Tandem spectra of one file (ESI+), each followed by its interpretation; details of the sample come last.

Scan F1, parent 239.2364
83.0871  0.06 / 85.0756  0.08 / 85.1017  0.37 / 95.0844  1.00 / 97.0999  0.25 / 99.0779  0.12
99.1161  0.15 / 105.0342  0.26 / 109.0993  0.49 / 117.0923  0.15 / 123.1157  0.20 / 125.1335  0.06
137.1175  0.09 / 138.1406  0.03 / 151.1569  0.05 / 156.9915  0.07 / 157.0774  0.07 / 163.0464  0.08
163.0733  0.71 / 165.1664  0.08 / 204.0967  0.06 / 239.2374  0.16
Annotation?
The ion is C16H31O+. A better scan would help confirm this. Retention 457 s.
Peak assignments: 83.0871 C6H11+ | 85.1017 C6H13+ | 95.0844 C7H11+ | 97.0999 C7H13+ | 99.1161 C7H15+ | 123.1157 C9H15+ | 125.1335 C9H17+ | 239.2374 C16H31O+ precursor

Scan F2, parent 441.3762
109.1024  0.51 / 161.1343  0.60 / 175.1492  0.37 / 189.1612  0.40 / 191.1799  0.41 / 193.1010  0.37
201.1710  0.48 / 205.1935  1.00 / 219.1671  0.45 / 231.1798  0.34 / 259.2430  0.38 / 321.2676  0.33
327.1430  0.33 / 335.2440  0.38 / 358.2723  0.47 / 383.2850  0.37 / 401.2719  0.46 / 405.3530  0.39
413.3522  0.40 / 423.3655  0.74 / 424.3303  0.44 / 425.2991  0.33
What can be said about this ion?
Tentative composition C30H49O2+. A better scan would help confirm this. Some main peaks are unassigned, so the spectrum may be mixed. Retention 451 s.

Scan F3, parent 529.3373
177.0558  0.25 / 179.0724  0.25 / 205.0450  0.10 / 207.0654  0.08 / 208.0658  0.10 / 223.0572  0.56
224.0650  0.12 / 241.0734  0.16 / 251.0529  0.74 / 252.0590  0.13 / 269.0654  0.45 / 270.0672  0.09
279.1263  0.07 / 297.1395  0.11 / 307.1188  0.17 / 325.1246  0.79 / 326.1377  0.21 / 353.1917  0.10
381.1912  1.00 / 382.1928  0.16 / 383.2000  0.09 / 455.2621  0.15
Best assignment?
Tentative composition C28H49O9+. A better scan would help confirm this. Some main peaks are unassigned, so the spectrum may be mixed. Retention 457 s.

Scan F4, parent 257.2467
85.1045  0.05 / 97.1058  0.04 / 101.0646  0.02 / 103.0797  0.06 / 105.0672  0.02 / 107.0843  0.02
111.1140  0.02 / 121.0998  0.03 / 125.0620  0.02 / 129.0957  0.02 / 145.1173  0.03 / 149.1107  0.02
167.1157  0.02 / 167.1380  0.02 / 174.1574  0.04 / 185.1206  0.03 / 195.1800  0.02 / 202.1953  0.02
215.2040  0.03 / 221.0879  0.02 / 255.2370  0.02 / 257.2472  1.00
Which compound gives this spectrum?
The ion is C16H33O2+. A better scan would help confirm this. Retention 459 s.

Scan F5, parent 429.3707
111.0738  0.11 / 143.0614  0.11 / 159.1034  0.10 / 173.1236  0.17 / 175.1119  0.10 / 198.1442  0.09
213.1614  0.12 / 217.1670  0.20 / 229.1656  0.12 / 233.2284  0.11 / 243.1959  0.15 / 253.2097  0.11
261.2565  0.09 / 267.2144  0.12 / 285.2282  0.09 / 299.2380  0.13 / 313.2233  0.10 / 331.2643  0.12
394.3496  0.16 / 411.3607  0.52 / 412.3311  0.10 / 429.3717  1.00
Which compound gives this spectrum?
Tentative composition C29H49O2+. Retention 453 s.

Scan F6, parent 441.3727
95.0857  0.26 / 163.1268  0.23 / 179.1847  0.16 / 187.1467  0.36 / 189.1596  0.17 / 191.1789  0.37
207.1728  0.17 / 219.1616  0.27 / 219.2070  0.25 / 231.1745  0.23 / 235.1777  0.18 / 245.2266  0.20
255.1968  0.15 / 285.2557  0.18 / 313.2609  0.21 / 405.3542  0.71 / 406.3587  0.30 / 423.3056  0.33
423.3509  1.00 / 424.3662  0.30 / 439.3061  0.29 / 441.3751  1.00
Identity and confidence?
Tentative composition C30H49O2+. Some main peaks are unassigned, so the spectrum may be mixed. Retention 455 s.

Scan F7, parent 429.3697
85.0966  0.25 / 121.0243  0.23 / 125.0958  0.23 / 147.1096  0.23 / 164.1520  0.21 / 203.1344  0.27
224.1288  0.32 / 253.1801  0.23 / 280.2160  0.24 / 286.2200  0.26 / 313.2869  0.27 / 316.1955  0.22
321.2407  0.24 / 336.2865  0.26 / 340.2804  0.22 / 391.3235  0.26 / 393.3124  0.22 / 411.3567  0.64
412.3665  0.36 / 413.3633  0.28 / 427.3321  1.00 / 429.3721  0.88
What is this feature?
Tentative composition C29H49O2+. A better scan would help confirm this. Some main peaks are unassigned, so the spectrum may be mixed. Retention 457 s.

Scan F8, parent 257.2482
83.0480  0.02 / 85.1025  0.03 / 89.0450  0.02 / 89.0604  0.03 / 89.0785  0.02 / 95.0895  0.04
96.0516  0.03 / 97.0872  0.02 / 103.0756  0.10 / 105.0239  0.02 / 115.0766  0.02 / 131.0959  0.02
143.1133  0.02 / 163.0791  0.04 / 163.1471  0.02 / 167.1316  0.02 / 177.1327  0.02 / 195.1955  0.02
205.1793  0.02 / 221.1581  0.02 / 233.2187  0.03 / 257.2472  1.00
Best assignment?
Tentative composition C16H33O2+. Retention 455 s.

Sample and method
Species: Homo sapiens
Instrument: maXis
Clinical group: deceased
Material: skin swab
Extract: 80% methanol
Method: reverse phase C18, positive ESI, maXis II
Treatment: decomposition of donor body outdoors
Dataset: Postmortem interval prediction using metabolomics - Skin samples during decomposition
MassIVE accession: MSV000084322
